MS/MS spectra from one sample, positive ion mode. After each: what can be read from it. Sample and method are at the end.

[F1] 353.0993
(114.036, 7.3) "C5H8NS+" / (156.079, 15.9) "C11H10N+" / (160.040, 100.0) "C9H6NO2+" / (194.058, 14.5) "C13H8NO+" / (200.071, 19.0) "C12H10NO2+" / (204.047, 85.4) "C11H10NOS+" / (204.922, 6.6)
Interpretation: Ion formula probably C16H21N2O3S2+. A better scan would help confirm this. It comes off at 19.7 min.
Candidates for C16H20N2O3S2 [M+H]+, with the chance of each: Watasemycin B, CC1SC(c2ccccc2O)=NC1C1SCC(C)(C(=O)O)N1C 0.29; something else 0.71

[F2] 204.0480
(58.995, 3.7) / (83.925, 3.7) / (85.011, 100.0) "C4H5S+" / (107.087, 20.1) / (204.052, 20.2)
Interpretation: Ion formula probably C11H10NOS+. It comes off at 19.8 min.

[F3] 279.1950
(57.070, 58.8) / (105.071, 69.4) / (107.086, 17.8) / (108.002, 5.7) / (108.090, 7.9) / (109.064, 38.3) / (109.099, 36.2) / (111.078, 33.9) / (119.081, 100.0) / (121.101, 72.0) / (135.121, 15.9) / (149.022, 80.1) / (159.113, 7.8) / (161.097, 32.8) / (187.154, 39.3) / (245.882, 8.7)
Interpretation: Ion formula probably C17H27O3+. A better scan would help confirm this. It comes off at 19.8 min.

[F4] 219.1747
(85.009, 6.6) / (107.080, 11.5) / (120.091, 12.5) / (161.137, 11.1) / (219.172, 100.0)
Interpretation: Composition C15H23O+; not identified further. A better scan would help confirm this. It comes off at 19.9 min.

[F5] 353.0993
(99.040, 8.4) / (114.039, 11.3) "C5H8NS+" / (117.063, 3.1) / (125.040, 3.0) / (160.040, 100.0) "C9H6NO2+" / (161.960, 4.8) / (194.070, 3.0) / (200.979, 3.6) / (204.038, 12.0) / (219.048, 5.5) "C12H11O2S+" / (240.043, 8.4)
Interpretation: Ion formula probably C16H21N2O3S2+. It comes off at 19.9 min.
Candidates for C16H20N2O3S2 [M+H]+, with the chance of each: Watasemycin B, CC1SC(c2ccccc2O)=NC1C1SCC(C)(C(=O)O)N1C 0.46; something else 0.54

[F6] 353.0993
(58.063, 6.0) "C3H8N+" / (88.020, 6.7) "C3H6NS+" / (104.055, 9.4) / (127.056, 6.9) / (156.095, 7.3) / (160.042, 100.0) "C6H10NO2S+" / (194.059, 16.2) "C13H8NO+" / (200.073, 17.2) / (204.046, 30.5) "C11H10NOS+"
Interpretation: Ion C16H21N2O3S2+, likely [M+H]+ of C16H20N2O3S2; structure open. It comes off at 19.9 min.
Candidates for C16H20N2O3S2 [M+H]+, with the chance of each: Watasemycin B, CC1SC(c2ccccc2O)=NC1C1SCC(C)(C(=O)O)N1C 0.37; something else 0.63

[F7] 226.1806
(57.070, 53.4) "C4H9+" / (58.065, 12.4) "C3H8N+" / (69.068, 27.7) "C5H9+" / (81.069, 56.8) "C6H9+" / (83.085, 100.0) "C6H11+" / (86.058, 34.3) / (91.054, 70.0) "C7H7+" / (93.066, 23.7) / (95.086, 46.4) "C7H11+" / (97.096, 18.5) / (107.086, 58.7) "C8H11+" / (121.098, 16.9) / (124.114, 12.7) / (135.110, 53.5) / (163.152, 28.9) / (178.027, 34.2) / (180.180, 6.8) / (207.046, 4.0) / (208.166, 17.8)
Interpretation: Ion formula probably C13H24NO2+. It comes off at 19.9 min.

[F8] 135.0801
(65.034, 3.9) / (91.049, 15.0) / (105.067, 18.5) / (106.117, 4.4) / (107.085, 100.0) "C8H11+ (loss of CO)"
Interpretation: Ion C9H11O+, likely [M+H]+ of C9H10O; structure open. A better scan would help confirm this. It comes off at 20.0 min.
Candidates for C9H10O [M+H]+, with the chance of each: 2,4-Dimethylbenzaldehyde, Cc1ccc(C=O)c(C)c1 0.21; 3,4-Dimethylbenzaldehyde, Cc1ccc(C=O)cc1C 0.15; 3,5-Dimethylbenzaldehyde, Cc1cc(C)cc(C=O)c1 0.04; 2,5-dimethylbenzaldehyde, Cc1ccc(C)c(C=O)c1 0.03; something else 0.57

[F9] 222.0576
(85.010, 93.8) "C4H5S+" / (95.084, 7.7) / (176.020, 10.9) / (204.045, 100.0) "C11H10NOS+ (loss of H2O)" / (204.207, 3.9)
Interpretation: Ion C11H12NO2S+, likely [M+H]+ of C11H11NO2S; structure open. It comes off at 20.1 min.

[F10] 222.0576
(85.011, 75.3) "C4H5S+" / (120.037, 3.2) / (204.003, 4.9) / (204.048, 100.0) "C11H10NOS+ (loss of H2O)" / (205.057, 14.5)
Interpretation: Ion C11H12NO2S+, likely [M+H]+ of C11H11NO2S; structure open. It comes off at 20.2 min.

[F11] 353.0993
(136.996, 9.3) / (156.084, 4.6) "C8H14NS+" / (160.041, 100.0) "C6H10NO2S+" / (192.041, 6.3) / (194.056, 10.8) / (203.926, 7.1) / (204.045, 27.1) "C11H10NOS+" / (219.988, 13.8) "C10H6NOS2+" / (234.050, 5.6)
Interpretation: Ion C16H21N2O3S2+, likely [M+H]+ of C16H20N2O3S2; structure open. It comes off at 20.2 min.
Candidates for C16H20N2O3S2 [M+H]+, with the chance of each: Watasemycin B, CC1SC(c2ccccc2O)=NC1C1SCC(C)(C(=O)O)N1C 0.36; something else 0.64

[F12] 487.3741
(55.053, 6.4) "C4H7+" / (57.067, 21.4) / (83.088, 10.5) / (93.067, 10.3) "C2H9N2O2+" / (95.086, 21.9) "C7H11+" / (97.063, 4.6) "C6H9O+" / (97.101, 18.4) "C7H13+" / (107.084, 18.3) "C8H11+" / (109.098, 11.2) / (113.059, 6.6) "C6H9O2+" / (142.119, 4.2) / (163.149, 21.9) "C12H19+" / (173.129, 3.0) / (180.177, 27.1) / (181.156, 11.3) "C12H21O+" / (208.167, 100.0) "C13H22NO+" / (209.146, 3.7) / (226.180, 50.7) "C13H24NO2+" / (227.155, 11.3) "C15H19N2+" / (470.230, 11.4)
Interpretation: Ion formula probably C26H51N2O6+. It comes off at 20.3 min.

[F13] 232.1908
(53.036, 16.0) / (55.019, 14.9) "C3H3O+" / (55.055, 88.7) "C4H7+" / (59.036, 100.0) / (65.037, 22.7) "C5H5+" / (69.070, 53.0) "C5H9+" / (72.042, 67.1) / (81.067, 19.6) / (83.087, 23.2) "C6H11+" / (87.070, 27.1) / (93.069, 40.8) "C7H9+" / (95.082, 12.9) / (100.074, 13.5) "C5H10NO+" / (105.069, 30.1) "C8H9+" / (114.088, 14.7) / (128.106, 71.7) "C7H14NO+" / (184.167, 18.6)
Interpretation: Ion C12H26NO3+, likely [M+H]+ of C12H25NO3; structure open. A better scan would help confirm this. It comes off at 20.3 min.

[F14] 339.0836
(55.054, 7.6) "C4H7+" / (70.993, 8.7) "C3H3S+" / (104.051, 8.3) / (114.031, 10.4) / (132.042, 4.6) / (151.104, 11.4) / (160.040, 100.0) "C9H6NO2+" / (180.043, 14.4) / (186.056, 19.3) / (190.031, 11.6) "C10H8NOS+" / (220.059, 4.1)
Interpretation: Ion C15H19N2O3S2+, likely [M+H]+ of C15H18N2O3S2; structure open. A better scan would help confirm this. It comes off at 20.3 min.
Candidates for C15H18N2O3S2 [M+H]+, with the chance of each: Pyochelin Methyl Ester, COC(=O)C1CSC(C2CSC(c3ccccc3O)=N2)N1C 0.30; Thiazostatin B, CN1C(C2CSC(c3ccccc3O)=N2)SCC1(C)C(=O)O 0.20; something else 0.50

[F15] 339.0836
(70.066, 10.8) "C4H8N+" / (96.079, 3.8) / (100.019, 10.2) / (104.052, 3.7) / (109.089, 12.7) / (112.929, 3.7) / (114.035, 14.2) / (120.045, 4.6) "C7H6NO+" / (142.067, 33.1) "C7H12NS+" / (160.041, 100.0) "C6H10NO2S+" / (180.046, 14.7) / (186.059, 56.4) "C8H12NO2S+" / (190.030, 23.3) "C10H8NOS+" / (190.074, 7.3) / (293.079, 5.6) "C14H17N2OS2+ (loss of CH2O2)" / (308.060, 7.6)
Interpretation: Ion C15H19N2O3S2+, likely [M+H]+ of C15H18N2O3S2; structure open. A better scan would help confirm this. It comes off at 20.3 min.
Candidates for C15H18N2O3S2 [M+H]+, with the chance of each: Pyochelin Methyl Ester, COC(=O)C1CSC(C2CSC(c3ccccc3O)=N2)N1C 0.30; Thiazostatin B, CN1C(C2CSC(c3ccccc3O)=N2)SCC1(C)C(=O)O 0.20; something else 0.50

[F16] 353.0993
(70.063, 5.1) / (120.045, 8.3) "C7H6NO+" / (156.082, 8.7) / (160.043, 100.0) "C6H10NO2S+" / (172.077, 4.7) / (174.053, 12.9) "C10H8NO2+" / (194.066, 3.5) / (200.072, 14.3) / (204.045, 16.8) "C11H10NOS+" / (206.062, 10.2) "C11H12NOS+"
Interpretation: Ion formula probably C16H21N2O3S2+. A better scan would help confirm this. It comes off at 20.4 min.
Candidates for C16H20N2O3S2 [M+H]+, with the chance of each: Watasemycin B, CC1SC(c2ccccc2O)=NC1C1SCC(C)(C(=O)O)N1C 0.29; something else 0.71

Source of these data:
Organism: Streptomyces sp.
Acquired on: 6530A Q-TOF LC/MS
Sample metadata: latitude and longitude as deposited: 18.06 N, 89.48 W
Study: Mexican Actinobacterial Isolates
